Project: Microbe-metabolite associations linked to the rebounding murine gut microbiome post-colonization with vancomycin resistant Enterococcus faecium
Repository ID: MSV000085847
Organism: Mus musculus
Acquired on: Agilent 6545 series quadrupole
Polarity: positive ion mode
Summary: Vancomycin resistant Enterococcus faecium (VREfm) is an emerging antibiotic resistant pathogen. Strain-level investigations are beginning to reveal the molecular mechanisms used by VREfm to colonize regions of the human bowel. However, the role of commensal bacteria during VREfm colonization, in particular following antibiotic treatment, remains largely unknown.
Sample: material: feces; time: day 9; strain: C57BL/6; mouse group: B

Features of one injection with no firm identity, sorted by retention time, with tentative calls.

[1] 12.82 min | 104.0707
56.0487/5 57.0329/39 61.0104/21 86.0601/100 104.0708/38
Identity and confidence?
[M+H]+ of C4H9NO2; best candidate, uncertain: 3-aminoisobutanoic acid, CC(CN)C(=O)O. Estimated probability 0.59.
Structure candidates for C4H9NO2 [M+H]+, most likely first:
  3-aminoisobutanoic acid, CC(CN)C(=O)O (0.59)
  not listed (0.41)
Peak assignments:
  56.0487 C3H6N+ loss of CH4O2
  57.0329 C3H5O+ loss of CH5NO
  86.0601 C4H8NO+ loss of H2O
  104.0708 C4H10NO2+ (precursor)

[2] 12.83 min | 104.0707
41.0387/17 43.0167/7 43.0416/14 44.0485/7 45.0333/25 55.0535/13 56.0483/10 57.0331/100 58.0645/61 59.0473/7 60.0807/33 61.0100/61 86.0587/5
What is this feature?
[M+H]+ of C4H9NO2, probably 3-aminoisobutanoic acid, CC(CN)C(=O)O. Likely class: Carboxylic acids and derivatives. Estimated probability 0.85.
Structure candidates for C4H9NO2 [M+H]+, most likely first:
  3-aminoisobutanoic acid, CC(CN)C(=O)O (0.85)
  not listed (0.15)
Peak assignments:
  41.0387 C3H5+ loss of CH5NO2
  44.0485 C2H6N+ loss of C2H4O2
  45.0333 C2H5O+ loss of C2H5NO
  57.0331 C3H5O+ loss of CH5NO
  58.0645 C3H8N+ loss of CH2O2
  60.0807 C3H10N+ loss of CO2

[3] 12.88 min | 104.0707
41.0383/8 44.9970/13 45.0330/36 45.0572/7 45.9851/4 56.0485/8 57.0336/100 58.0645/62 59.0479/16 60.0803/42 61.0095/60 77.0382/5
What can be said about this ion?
Likely formula C4H9NO2 ([M+H]+, ion C4H10NO2+). Estimated probability 0.83.
Structure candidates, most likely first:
  3-aminoisobutanoic acid, CC(CN)C(=O)O as [M+H]+ (0.19)
  carboxy(trimethyl)azanium, C[N+](C)(C)C(=O)O as [M]+ (0.09)
  2-aminobutyric acid, CCC(N)C(=O)O as [M+H]+ (0.04)
  not listed (0.68)
Peak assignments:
  41.0383 C3H5+ loss of CH5NO2
  44.9970 CHO2+ loss of C3H9N
  45.0330 C2H5O+ loss of C2H5NO
  56.0485 C3H6N+ loss of CH4O2
  57.0336 C3H5O+ loss of CH5NO
  58.0645 C3H8N+ loss of CH2O2
  60.0803 C3H10N+ loss of CO2

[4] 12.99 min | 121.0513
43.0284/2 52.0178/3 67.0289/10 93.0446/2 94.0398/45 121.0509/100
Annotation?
[M+H]+ of C5H4N4, probably Purine, c1ncc2nc[nH]c2n1. Estimated probability 0.86.
Structure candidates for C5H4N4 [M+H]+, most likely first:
  Purine, c1ncc2nc[nH]c2n1 (0.86)
  not listed (0.14)
Peak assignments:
  52.0178 C3H2N+ loss of C2H3N3
  67.0289 C3H3N2+ loss of C2H2N2
  94.0398 C4H4N3+ loss of HCN
  121.0509 C5H5N4+ (precursor)

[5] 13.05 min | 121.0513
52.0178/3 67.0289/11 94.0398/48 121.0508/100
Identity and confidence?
[M+H]+ of C5H4N4, probably Purine, c1ncc2nc[nH]c2n1. Estimated probability 0.86.
Structure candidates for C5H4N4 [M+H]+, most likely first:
  Purine, c1ncc2nc[nH]c2n1 (0.86)
  not listed (0.14)
Peak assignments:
  52.0178 C3H2N+ loss of C2H3N3
  67.0289 C3H3N2+ loss of C2H2N2
  94.0398 C4H4N3+ loss of HCN
  121.0508 C5H5N4+ (precursor)

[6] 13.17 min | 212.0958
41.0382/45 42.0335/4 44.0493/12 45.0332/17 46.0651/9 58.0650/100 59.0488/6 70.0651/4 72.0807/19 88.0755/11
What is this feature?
[M]+ of C7H18NO4S, probably C[N+](C)(CCO)CCCS(=O)(=O)[O-]. Likely class: Organic sulfonic acids and derivatives. Estimated probability 0.81.
Structure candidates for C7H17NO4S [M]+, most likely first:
  C[N+](C)(CCO)CCCS(=O)(=O)[O-] (0.81)
  not listed (0.19)
Peak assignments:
  41.0382 C3H5+
  42.0335 C2H4N+
  44.0493 C2H6N+
  45.0332 C2H5O+
  46.0651 C2H8N+
  58.0650 C3H8N+ dimethyliminium
  59.0488 C3H7O+
  70.0651 C4H8N+
  72.0807 C4H10N+
  88.0755 C4H10NO+

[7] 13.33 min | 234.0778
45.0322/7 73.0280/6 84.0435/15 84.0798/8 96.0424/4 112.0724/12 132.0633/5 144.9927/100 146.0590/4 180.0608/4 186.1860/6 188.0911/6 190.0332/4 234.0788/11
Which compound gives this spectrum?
Likely formula C7H17NO4S ([M+Na]+, ion C7H17NNaO4S+). Likely class: Organic sulfonic acids and derivatives. A better scan would help confirm this. Estimated probability 0.92.
Structure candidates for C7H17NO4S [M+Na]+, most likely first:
  C[N+](C)(CCO)CCCS(=O)(=O)[O-] (0.48)
  not listed (0.52)
Peak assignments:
  73.0280 C3H5O2+
  84.0435 C4H6NO+
  84.0798 C5H10N+
  96.0424 C3H7NNaO+
  112.0724 C4H11NNaO+
  144.9927 C3H6NaO3S+ loss of C4H11NO
  234.0788 C7H17NNaO4S+ (precursor)

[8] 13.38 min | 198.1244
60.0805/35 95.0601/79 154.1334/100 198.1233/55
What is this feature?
[M+H]+ of C9H15N3O2, probably Hercynine, C[N+](C)(C)C(Cc1cnc[nH]1)C(=O)[O-]. Likely class: Carboxylic acids and derivatives. Estimated probability 0.70.
Structure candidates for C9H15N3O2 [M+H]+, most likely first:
  Hercynine, C[N+](C)(C)C(Cc1cnc[nH]1)C(=O)[O-] (0.70)
  not listed (0.30)
Peak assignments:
  60.0805 C3H10N+ protonated trimethylamine
  95.0601 C5H7N2+
  154.1334 C8H16N3+ loss of CO2
  198.1233 C9H16N3O2+ (precursor)

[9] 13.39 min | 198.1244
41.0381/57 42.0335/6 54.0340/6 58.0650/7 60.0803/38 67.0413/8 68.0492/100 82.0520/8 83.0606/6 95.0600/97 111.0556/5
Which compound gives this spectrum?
[M+H]+ of C9H15N3O2, probably Hercynine, C[N+](C)(C)C(Cc1cnc[nH]1)C(=O)[O-]. Likely class: Carboxylic acids and derivatives. Estimated probability 0.77.
Structure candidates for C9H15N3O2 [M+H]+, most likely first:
  Hercynine, C[N+](C)(C)C(Cc1cnc[nH]1)C(=O)[O-] (0.77)
  not listed (0.23)
Peak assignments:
  41.0381 C3H5+
  42.0335 C2H4N+
  54.0340 C3H4N+
  58.0650 C3H8N+
  60.0803 C3H10N+ protonated trimethylamine
  68.0492 C4H6N+
  83.0606 C4H7N2+ (*Cc1cnc[nH]1)
  95.0600 C5H7N2+
  111.0556 C5H7N2O+ loss of C4H9NO

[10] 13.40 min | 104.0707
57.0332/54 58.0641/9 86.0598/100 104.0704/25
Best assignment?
[M+H]+ of C4H9NO2; a weak lead is 3-aminoisobutanoic acid, CC(CN)C(=O)O or something close to it. Estimated probability 0.69.
Structure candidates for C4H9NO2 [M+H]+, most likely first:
  3-aminoisobutanoic acid, CC(CN)C(=O)O (0.40)
  not listed (0.60)
Peak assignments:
  57.0332 C3H5O+ loss of CH5NO
  58.0641 C3H8N+ loss of CH2O2
  86.0598 C4H8NO+ loss of H2O
  104.0704 C4H10NO2+ (precursor)

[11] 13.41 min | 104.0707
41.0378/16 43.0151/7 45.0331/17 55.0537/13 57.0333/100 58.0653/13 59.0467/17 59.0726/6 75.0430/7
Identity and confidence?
Likely 3-aminoisobutanoic acid, CC(CN)C(=O)O or a close isomer (C4H9NO2, [M+H]+). Estimated probability 0.78.
Structure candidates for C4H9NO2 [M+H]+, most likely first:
  3-aminoisobutanoic acid, CC(CN)C(=O)O (0.45)
  not listed (0.55)
Peak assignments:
  41.0378 C3H5+ loss of CH5NO2
  45.0331 C2H5O+ loss of C2H5NO
  57.0333 C3H5O+ loss of CH5NO
  58.0653 C3H8N+ loss of CH2O2
  75.0430 C3H7O2+ loss of CH3N

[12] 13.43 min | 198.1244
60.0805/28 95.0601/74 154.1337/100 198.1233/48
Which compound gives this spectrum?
[M+H]+ of C9H15N3O2, probably Hercynine, C[N+](C)(C)C(Cc1cnc[nH]1)C(=O)[O-]. Likely class: Carboxylic acids and derivatives. Estimated probability 0.70.
Structure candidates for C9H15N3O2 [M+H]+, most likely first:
  Hercynine, C[N+](C)(C)C(Cc1cnc[nH]1)C(=O)[O-] (0.70)
  not listed (0.30)
Peak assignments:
  60.0805 C3H10N+ protonated trimethylamine
  95.0601 C5H7N2+
  154.1337 C8H16N3+ loss of CO2
  198.1233 C9H16N3O2+ (precursor)

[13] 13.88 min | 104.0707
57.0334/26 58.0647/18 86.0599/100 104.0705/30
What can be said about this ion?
[M+H]+ of C4H9NO2; a weak lead is 3-aminoisobutanoic acid, CC(CN)C(=O)O or something close to it. Estimated probability 0.70.
Structure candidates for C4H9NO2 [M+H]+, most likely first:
  3-aminoisobutanoic acid, CC(CN)C(=O)O (0.40)
  not listed (0.60)
Peak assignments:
  57.0334 C3H5O+ loss of CH5NO
  58.0647 C3H8N+ loss of CH2O2
  86.0599 C4H8NO+ loss of H2O
  104.0705 C4H10NO2+ (precursor)

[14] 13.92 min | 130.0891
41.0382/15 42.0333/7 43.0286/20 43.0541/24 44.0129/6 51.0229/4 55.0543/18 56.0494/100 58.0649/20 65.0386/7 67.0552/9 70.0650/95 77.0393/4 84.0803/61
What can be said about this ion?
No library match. No formula scored well.

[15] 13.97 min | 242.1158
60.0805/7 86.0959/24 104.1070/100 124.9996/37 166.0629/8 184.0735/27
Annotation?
Likely formula C8H20NO5P ([M+H]+, ion C8H21NO5P+). Estimated probability 0.70.
Structure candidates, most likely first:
  C[N+](C)(C)CCOP(=O)(O)OCCCO as [M+H]+ (0.17)
  CC(O)COP(=O)([O-])OCC[N+](C)(C)C as [M+H]+ (in silico) (0.10)
  CC(CO)OP(=O)([O-])OCC[N+](C)(C)C as [M+H]+ (in silico) (0.05)
  not listed (0.68)
Peak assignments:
  60.0805 C3H10N+
  86.0959 C5H12N+
  104.1070 C5H14NO+
  124.9996 C2H6O4P+
  166.0629 C5H13NO3P+ loss of C3H8O2
  184.0735 C5H15NO4P+ loss of C3H6O

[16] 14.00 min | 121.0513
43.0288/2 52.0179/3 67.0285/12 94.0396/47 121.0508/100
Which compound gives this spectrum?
[M+H]+ of C5H4N4, probably Purine, c1ncc2nc[nH]c2n1. Estimated probability 0.86.
Structure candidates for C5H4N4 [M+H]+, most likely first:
  Purine, c1ncc2nc[nH]c2n1 (0.86)
  not listed (0.14)
Peak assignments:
  52.0179 C3H2N+ loss of C2H3N3
  67.0285 C3H3N2+ loss of C2H2N2
  94.0396 C4H4N3+ loss of HCN
  121.0508 C5H5N4+ (precursor)

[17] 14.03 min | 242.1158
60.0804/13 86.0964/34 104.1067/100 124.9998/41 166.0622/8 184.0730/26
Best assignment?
Likely formula C8H20NO5P ([M+H]+, ion C8H21NO5P+). Estimated probability 0.70.
Structure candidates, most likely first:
  C[N+](C)(C)CCOP(=O)(O)OCCCO as [M+H]+ (0.17)
  CC(O)COP(=O)([O-])OCC[N+](C)(C)C as [M+H]+ (in silico) (0.10)
  CC(CO)OP(=O)([O-])OCC[N+](C)(C)C as [M+H]+ (in silico) (0.05)
  not listed (0.68)
Peak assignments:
  60.0804 C3H10N+
  86.0964 C5H12N+
  104.1067 C5H14NO+
  124.9998 C2H6O4P+
  166.0622 C5H13NO3P+ loss of C3H8O2
  184.0730 C5H15NO4P+ loss of C3H6O

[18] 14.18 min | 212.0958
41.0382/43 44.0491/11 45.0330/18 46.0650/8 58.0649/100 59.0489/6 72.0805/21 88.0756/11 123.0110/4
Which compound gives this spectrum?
[M]+ of C7H18NO4S, probably C[N+](C)(CCO)CCCS(=O)(=O)[O-]. Likely class: Organic sulfonic acids and derivatives. Estimated probability 0.81.
Structure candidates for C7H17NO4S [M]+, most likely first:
  C[N+](C)(CCO)CCCS(=O)(=O)[O-] (0.81)
  not listed (0.19)
Peak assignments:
  41.0382 C3H5+
  44.0491 C2H6N+
  45.0330 C2H5O+
  46.0650 C2H8N+
  58.0649 C3H8N+ dimethyliminium
  59.0489 C3H7O+
  72.0805 C4H10N+
  88.0756 C4H10NO+
  123.0110 C3H7O3S+ loss of C4H11NO

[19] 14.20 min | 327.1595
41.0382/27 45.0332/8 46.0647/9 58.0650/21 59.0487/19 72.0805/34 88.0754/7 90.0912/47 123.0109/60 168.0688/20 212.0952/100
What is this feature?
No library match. Tentative formulas, best first: C12H27N2O6S+ 0.80. Top candidate: [M+H]+ of C12H26N2O6S. Assuming C12H27N2O6S+: main product ions: 212.0952 C7H18NO4S+, 168.0688 C5H14NO3S+, 123.0109 C3H7O3S+, 90.0912 C4H12NO+, 88.0754 C4H10NO+, 72.0805 C4H10N+, 59.0487 C3H7O+, 58.0650 C3H8N+, 46.0647 C2H8N+, 45.0332 C2H5O+, 41.0382 C3H5+.
